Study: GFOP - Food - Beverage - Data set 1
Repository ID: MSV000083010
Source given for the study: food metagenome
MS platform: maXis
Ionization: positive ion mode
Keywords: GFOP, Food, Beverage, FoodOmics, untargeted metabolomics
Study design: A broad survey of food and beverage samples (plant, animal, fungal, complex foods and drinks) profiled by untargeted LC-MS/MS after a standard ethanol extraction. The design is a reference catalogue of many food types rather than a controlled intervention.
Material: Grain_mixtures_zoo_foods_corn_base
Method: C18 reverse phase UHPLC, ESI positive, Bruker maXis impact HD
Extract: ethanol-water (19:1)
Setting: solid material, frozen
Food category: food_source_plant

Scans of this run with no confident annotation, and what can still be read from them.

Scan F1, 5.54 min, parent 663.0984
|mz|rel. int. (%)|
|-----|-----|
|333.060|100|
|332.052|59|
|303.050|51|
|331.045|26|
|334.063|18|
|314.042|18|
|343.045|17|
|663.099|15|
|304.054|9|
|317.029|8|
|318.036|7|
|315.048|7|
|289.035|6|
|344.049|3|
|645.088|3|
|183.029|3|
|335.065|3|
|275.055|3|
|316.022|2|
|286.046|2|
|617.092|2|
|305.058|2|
Possibly a dimer of the ion at 332.052. Tentative formulas, best first: C20H27N2O23+ (score 0.47, explains 100%).

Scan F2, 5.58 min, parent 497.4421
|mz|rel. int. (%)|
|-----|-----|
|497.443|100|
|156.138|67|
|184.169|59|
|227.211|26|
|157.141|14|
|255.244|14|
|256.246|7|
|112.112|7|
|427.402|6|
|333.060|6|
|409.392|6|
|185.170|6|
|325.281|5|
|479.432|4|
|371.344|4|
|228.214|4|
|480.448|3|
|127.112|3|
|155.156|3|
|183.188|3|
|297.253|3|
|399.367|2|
Ion C28H57N4O3+, likely [M+H]+ of C28H56N4O3; structure open. Likely class: Fatty Acyls.
Peak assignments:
- 112.112 C7H14N+
- 127.112 C8H15O+
- 156.138 C9H18NO+
- 184.169 C11H22NO+
- 227.211 C13H27N2O+
- 255.244 C15H31N2O+
- 479.432 C28H55N4O2+
- 497.443 C28H57N4O3+ (precursor)

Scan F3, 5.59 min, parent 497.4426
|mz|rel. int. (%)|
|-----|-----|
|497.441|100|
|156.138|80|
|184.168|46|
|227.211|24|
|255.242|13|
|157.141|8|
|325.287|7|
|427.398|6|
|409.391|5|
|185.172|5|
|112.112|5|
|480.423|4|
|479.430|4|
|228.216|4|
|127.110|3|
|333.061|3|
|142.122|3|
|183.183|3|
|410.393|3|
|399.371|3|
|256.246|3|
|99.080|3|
Ion C28H57N4O3+, likely [M+H]+ of C28H56N4O3; structure open. Likely class: Fatty Acyls.
Peak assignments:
- 112.112 C7H14N+
- 156.138 C9H18NO+
- 227.211 C13H27N2O+
- 255.242 C15H31N2O+
- 479.430 C28H55N4O2+
- 497.441 C28H57N4O3+ (precursor)

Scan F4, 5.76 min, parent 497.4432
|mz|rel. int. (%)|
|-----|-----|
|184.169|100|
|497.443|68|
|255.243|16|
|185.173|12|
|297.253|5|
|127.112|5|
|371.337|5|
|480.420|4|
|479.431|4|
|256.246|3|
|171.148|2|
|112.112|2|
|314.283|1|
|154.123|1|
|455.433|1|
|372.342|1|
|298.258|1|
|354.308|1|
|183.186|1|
Ion C28H57N4O3+, likely [M+H]+ of C28H56N4O3; structure open. This scan alone may not settle the call.
Peak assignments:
- 127.112 C8H15O+
- 184.169 C11H22NO+
- 255.243 C15H31N2O+
- 297.253 C17H33N2O2+
- 371.337 C20H43N4O2+
- 497.443 C28H57N4O3+ (precursor)

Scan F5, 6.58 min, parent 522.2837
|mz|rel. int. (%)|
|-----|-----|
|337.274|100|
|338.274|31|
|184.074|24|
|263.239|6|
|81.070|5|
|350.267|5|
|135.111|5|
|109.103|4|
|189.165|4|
Tentatively the lipid LPS 18:2 (C24H44NO9P, [M+H]+).
Peak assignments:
- 81.070 C6H9+
- 184.074 C5H15NO4P+
- 337.274 C21H37O3+
- 350.267 C21H36NO3+

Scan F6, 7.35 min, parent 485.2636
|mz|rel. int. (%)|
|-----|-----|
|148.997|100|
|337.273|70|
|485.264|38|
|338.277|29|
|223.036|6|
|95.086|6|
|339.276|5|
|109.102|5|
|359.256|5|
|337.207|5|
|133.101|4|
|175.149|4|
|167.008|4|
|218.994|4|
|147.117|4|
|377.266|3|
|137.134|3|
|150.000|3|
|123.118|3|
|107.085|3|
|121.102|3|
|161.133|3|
[M+Na]+ of C23H43O7P; a weak lead is CCCCCC=CCC=CCCCCCCCC(=O)OCC(O)COP(=O)(O)OCC or something close to it. Likely class: Glycerophospholipids.
Peak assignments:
- 95.086 C7H11+
- 109.102 C8H13+
- 133.101 C10H13+
- 148.997 C2H7NaO4P+
- 337.273 C21H37O3+
- 359.256 C21H36NaO3+
- 485.264 C23H43NaO7P+ (precursor)
Ranked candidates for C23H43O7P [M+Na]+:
- CCCCCC=CCC=CCCCCCCCC(=O)OCC(O)COP(=O)(O)OCC (35%)
- CCCCCC=CCC=CCCCCCCCC(=O)OCC(O)COP(=O)(OC)OC (in silico) (7%)
- other (58%)

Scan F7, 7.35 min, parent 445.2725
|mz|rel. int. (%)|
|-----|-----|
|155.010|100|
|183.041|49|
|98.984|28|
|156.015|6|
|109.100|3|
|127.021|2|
Tentative composition C23H42O6P+. This ion alone may not settle the call.
Peak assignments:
- 98.984 H4O4P+
- 155.010 C3H8O5P+
- 183.041 C5H12O5P+

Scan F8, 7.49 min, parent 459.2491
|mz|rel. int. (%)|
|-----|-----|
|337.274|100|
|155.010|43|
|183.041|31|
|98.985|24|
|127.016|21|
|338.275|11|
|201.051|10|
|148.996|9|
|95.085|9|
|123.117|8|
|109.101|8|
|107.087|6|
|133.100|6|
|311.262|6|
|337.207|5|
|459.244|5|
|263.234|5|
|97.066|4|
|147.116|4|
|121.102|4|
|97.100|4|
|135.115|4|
Composition C21H41NaO7P+; not identified further. This scan alone may not settle the call.

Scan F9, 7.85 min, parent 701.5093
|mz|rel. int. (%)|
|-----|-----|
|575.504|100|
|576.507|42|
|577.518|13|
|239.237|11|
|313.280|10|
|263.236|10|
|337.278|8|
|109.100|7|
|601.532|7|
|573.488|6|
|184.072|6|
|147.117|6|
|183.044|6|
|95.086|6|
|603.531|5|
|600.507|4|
[M+H]+ of C39H73O8P; a weak lead is 1-palmitoyl-2-linoleoyl-glycero-3-phosphoethanol, CCCCCC=CCC=CCCCCCCCC(=O)OC(COC(=O)CCCCCCCCCCCCCCC)COP(=O)(O)OCC or something close to it. Likely class: Glycerophospholipids.
Peak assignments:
- 95.086 C7H11+
- 147.117 C11H15+
- 183.044 C12H7O2+
- 239.237 C16H31O+
- 263.236 C18H31O+
- 573.488 C37H65O4+
- 575.504 C37H67O4+
- 577.518 C37H69O4+
- 601.532 C36H74O4P+
- 603.531 C39H71O4+
Ranked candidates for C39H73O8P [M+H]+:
- 1-palmitoyl-2-linoleoyl-glycero-3-phosphoethanol, CCCCCC=CCC=CCCCCCCCC(=O)OC(COC(=O)CCCCCCCCCCCCCCC)COP(=O)(O)OCC (55%)
- CCCCCC=CCC=CCCCCCCCC(=O)OCC(COP(=O)(O)OCC)OC(=O)CCCCCCCCCCCCCCC (13%)
- CCCCCC=CCC=CCCCCCCCC(=O)OC(COC(=O)C(C)CCCCCCCCCCCCC)COP(=O)(O)OCC (3%)
- other (29%)

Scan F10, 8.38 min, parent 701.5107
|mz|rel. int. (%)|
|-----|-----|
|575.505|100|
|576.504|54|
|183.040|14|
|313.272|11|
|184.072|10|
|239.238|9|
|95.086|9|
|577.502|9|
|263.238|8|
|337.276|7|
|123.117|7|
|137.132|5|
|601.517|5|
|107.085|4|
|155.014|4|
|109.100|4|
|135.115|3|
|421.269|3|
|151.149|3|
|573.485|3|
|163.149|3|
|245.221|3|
[M+H]+ of C39H73O8P; a weak lead is 1-palmitoyl-2-linoleoyl-glycero-3-phosphoethanol, CCCCCC=CCC=CCCCCCCCC(=O)OC(COC(=O)CCCCCCCCCCCCCCC)COP(=O)(O)OCC or something close to it. Likely class: Glycerophospholipids.
Peak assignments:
- 95.086 C7H11+
- 107.085 C8H11+
- 123.117 C9H15+
- 137.132 C10H17+
- 184.072 C9H12O4+•
- 313.272 C19H37O3+
- 575.505 C37H67O4+
- 601.517 C39H69O4+
Ranked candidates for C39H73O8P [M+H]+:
- 1-palmitoyl-2-linoleoyl-glycero-3-phosphoethanol, CCCCCC=CCC=CCCCCCCCC(=O)OC(COC(=O)CCCCCCCCCCCCCCC)COP(=O)(O)OCC (55%)
- CCCCCC=CCC=CCCCCCCCC(=O)OCC(COP(=O)(O)OCC)OC(=O)CCCCCCCCCCCCCCC (13%)
- CCCCCC=CCC=CCCCCCCCC(=O)OC(COC(=O)C(C)CCCCCCCCCCCCC)COP(=O)(O)OCC (3%)
- other (29%)

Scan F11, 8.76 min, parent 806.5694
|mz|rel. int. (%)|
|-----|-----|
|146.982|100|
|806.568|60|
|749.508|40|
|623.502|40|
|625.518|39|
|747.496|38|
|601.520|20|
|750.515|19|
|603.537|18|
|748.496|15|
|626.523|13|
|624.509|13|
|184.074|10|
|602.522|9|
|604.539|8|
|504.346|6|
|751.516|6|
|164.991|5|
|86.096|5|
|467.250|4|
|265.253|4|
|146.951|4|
Tentative composition C46H81NO8P+. Likely class: Glycerophospholipids.
Peak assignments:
- 86.096 C5H12N+
- 184.074 C5H15NO4P+
- 504.346 C26H51NO6P+
- 601.520 C39H69O4+
- 603.537 C42H69NO+•
- 624.509 C37H71NO4P+
- 747.496 C43H72O8P+
- 749.508 C43H74O8P+
- 750.515 C43H75O8P+•
- 806.568 C46H81NO8P+ (precursor)

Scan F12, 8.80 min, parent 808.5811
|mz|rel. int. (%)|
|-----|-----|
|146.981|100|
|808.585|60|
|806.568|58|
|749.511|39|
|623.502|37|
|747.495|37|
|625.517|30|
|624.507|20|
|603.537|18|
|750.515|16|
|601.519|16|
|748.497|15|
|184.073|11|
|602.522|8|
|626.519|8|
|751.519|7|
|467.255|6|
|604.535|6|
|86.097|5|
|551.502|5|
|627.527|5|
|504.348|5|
Tentative composition C44H84NNaO8P+. Likely class: Glycerophospholipids.
Peak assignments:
- 146.981 C2H5NaO4P+
- 601.519 C39H69O4+
- 624.507 C35H72NNaO4P+
- 749.511 C41H75NaO8P+
- 808.585 C44H84NNaO8P+ (precursor)

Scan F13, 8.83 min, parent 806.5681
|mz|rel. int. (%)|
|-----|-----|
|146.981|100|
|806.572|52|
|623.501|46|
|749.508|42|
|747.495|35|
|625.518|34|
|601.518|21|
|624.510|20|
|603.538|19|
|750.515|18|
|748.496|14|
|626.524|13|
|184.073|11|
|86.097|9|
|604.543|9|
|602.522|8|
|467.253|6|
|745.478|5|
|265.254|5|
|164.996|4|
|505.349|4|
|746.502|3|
Tentative composition C46H81NO8P+. Likely class: Glycerophospholipids.
Peak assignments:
- 86.097 C5H12N+
- 184.073 C5H15NO4P+
- 467.253 C25H40O6P+
- 601.518 C39H69O4+
- 603.538 C42H69NO+•
- 747.495 C43H72O8P+
- 749.508 C43H74O8P+
- 750.515 C43H75O8P+•
- 806.572 C46H81NO8P+ (precursor)

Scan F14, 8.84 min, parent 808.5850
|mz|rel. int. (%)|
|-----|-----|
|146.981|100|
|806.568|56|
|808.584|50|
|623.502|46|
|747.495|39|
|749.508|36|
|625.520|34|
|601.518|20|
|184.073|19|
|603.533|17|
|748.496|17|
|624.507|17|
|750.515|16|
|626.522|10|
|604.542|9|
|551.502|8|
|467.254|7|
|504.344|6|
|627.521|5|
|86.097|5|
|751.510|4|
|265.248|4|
Tentative composition C44H84NNaO8P+. Likely class: Glycerophospholipids.
Peak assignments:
- 86.097 C5H12N+
- 146.981 C2H5NaO4P+
- 467.254 C23H41NaO6P+
- 504.344 C26H51NO6P+
- 625.520 C41H69O4+
- 749.508 C41H75NaO8P+
- 750.515 C41H76NaO8P+•
- 808.584 C44H84NNaO8P+ (precursor)

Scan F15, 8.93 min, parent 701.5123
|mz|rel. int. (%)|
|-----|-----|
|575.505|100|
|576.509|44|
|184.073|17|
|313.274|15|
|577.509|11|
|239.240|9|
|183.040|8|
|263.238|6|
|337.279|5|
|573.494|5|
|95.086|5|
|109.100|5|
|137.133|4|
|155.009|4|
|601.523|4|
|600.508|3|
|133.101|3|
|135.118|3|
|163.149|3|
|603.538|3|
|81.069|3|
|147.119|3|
[M+H]+ of C39H73O8P; a weak lead is 1-palmitoyl-2-linoleoyl-glycero-3-phosphoethanol, CCCCCC=CCC=CCCCCCCCC(=O)OC(COC(=O)CCCCCCCCCCCCCCC)COP(=O)(O)OCC or something close to it. Likely class: Glycerophospholipids.
Peak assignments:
- 95.086 C7H11+
- 109.100 C8H13+
- 137.133 C10H17+
- 183.040 C5H12O5P+
- 184.073 C9H12O4+•
- 263.238 C18H31O+
- 313.274 C19H37O3+
- 575.505 C37H67O4+
Ranked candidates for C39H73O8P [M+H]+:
- 1-palmitoyl-2-linoleoyl-glycero-3-phosphoethanol, CCCCCC=CCC=CCCCCCCCC(=O)OC(COC(=O)CCCCCCCCCCCCCCC)COP(=O)(O)OCC (55%)
- CCCCCC=CCC=CCCCCCCCC(=O)OCC(COP(=O)(O)OCC)OC(=O)CCCCCCCCCCCCCCC (13%)
- CCCCCC=CCC=CCCCCCCCC(=O)OC(COC(=O)C(C)CCCCCCCCCCCCC)COP(=O)(O)OCC (3%)
- other (29%)

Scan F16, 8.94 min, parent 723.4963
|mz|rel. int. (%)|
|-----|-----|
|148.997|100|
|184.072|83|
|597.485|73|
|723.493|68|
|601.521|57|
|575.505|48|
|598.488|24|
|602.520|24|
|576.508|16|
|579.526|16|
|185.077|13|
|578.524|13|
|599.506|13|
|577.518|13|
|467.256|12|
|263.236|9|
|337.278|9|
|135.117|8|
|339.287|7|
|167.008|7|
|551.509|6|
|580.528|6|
Small ions: 135.117 C10H15+.

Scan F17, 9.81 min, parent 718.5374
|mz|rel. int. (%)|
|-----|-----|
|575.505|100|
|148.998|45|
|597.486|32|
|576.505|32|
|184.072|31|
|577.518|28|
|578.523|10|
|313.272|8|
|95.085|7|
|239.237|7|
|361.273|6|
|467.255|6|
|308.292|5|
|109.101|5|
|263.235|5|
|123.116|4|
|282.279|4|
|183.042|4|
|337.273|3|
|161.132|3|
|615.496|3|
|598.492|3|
Tentative composition C39H77NO8P+.
Peak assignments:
- 95.085 C7H11+
- 109.101 C8H13+
- 123.116 C9H15+
- 184.072 C5H15NO4P+
- 239.237 C16H31O+
- 313.272 C19H37O3+
- 361.273 C23H37O3+
- 575.505 C37H67O4+
- 577.518 C37H69O4+
- 597.486 C32H70O7P+

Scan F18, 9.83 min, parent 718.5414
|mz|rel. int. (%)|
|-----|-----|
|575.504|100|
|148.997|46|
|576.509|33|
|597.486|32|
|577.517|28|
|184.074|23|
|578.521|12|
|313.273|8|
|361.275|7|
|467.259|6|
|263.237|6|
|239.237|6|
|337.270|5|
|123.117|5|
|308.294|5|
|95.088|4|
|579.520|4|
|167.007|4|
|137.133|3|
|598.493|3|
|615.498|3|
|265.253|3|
Tentative composition C39H77NO8P+.
Peak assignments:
- 123.117 C9H15+
- 184.074 C5H15NO4P+
- 239.237 C16H31O+
- 263.237 C18H31O+
- 308.294 C20H38NO+
- 313.273 C19H37O3+
- 575.504 C37H67O4+
- 577.517 C37H69O4+
- 597.486 C32H70O7P+

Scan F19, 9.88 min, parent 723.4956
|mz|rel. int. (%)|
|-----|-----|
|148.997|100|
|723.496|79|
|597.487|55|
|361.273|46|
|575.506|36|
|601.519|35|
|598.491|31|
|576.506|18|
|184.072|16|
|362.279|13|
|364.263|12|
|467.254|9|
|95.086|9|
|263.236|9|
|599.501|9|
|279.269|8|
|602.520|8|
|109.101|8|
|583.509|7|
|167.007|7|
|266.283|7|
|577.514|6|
[M+Na]+ of C39H73O8P; a weak lead is CCCCCC=CCC=CCCCCCCCC(=O)OCC(COP(=O)(O)OCC)OC(=O)CCCCCCCCCCCCCCC or something close to it. Likely class: Glycerophospholipids.
Peak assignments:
- 95.086 C7H11+
- 109.101 C8H13+
- 148.997 C2H7NaO4P+
- 167.007 C2H9NaO5P+
- 184.072 C9H12O4+•
- 263.236 C18H31O+
- 279.269 C19H35O+
- 467.254 C23H41NaO6P+
- 577.514 C35H70NaO4+
- 598.491 C37H67NaO4+•
- 599.501 C37H68NaO4+
- 723.496 C39H73NaO8P+ (precursor)
Ranked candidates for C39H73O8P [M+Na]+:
- 1-palmitoyl-2-linoleoyl-glycero-3-phosphoethanol, CCCCCC=CCC=CCCCCCCCC(=O)OC(COC(=O)CCCCCCCCCCCCCCC)COP(=O)(O)OCC (30%)
- CCCCCC=CCC=CCCCCCCCC(=O)OCC(COP(=O)(O)OCC)OC(=O)CCCCCCCCCCCCCCC (20%)
- CCCCCC=CCC=CCCCCCCCC(=O)OC(COC(=O)C(C)CCCCCCCCCCCCC)COP(=O)(O)OCC (4%)
- other (46%)

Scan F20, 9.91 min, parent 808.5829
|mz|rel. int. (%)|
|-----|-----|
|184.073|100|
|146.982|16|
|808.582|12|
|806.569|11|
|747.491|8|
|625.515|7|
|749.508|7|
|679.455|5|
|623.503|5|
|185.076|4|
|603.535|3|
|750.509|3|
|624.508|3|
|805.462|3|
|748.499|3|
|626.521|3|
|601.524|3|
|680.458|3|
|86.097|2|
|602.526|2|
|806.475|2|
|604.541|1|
Tentatively the lipid PC 38:5 (C46H82NO8P, [M+H]+).
Peak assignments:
- 184.073 C5H15NO4P+
- 749.508 C43H74O8P+
- 808.582 C46H83NO8P+ (precursor)

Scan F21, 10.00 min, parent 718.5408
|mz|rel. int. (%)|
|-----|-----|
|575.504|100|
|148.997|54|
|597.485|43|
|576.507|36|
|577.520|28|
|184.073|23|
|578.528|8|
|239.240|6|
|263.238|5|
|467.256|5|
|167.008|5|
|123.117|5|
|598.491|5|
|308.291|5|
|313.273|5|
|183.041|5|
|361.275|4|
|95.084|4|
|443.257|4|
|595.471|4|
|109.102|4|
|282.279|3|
Tentative composition C39H77NO8P+.
Peak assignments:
- 123.117 C9H15+
- 183.041 C5H12O5P+
- 184.073 C5H15NO4P+
- 263.238 C18H31O+
- 313.273 C19H37O3+
- 575.504 C37H67O4+
- 577.520 C37H69O4+
- 578.528 C33H73NO4P+
- 597.485 C32H70O7P+

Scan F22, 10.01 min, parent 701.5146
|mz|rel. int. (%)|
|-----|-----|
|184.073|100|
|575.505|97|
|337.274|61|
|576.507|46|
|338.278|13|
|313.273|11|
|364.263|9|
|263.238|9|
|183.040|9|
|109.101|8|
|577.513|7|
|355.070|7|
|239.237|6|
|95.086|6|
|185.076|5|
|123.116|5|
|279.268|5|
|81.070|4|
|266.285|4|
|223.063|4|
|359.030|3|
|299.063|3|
Small ions: 109.101 C8H13+, 95.086 C7H11+.
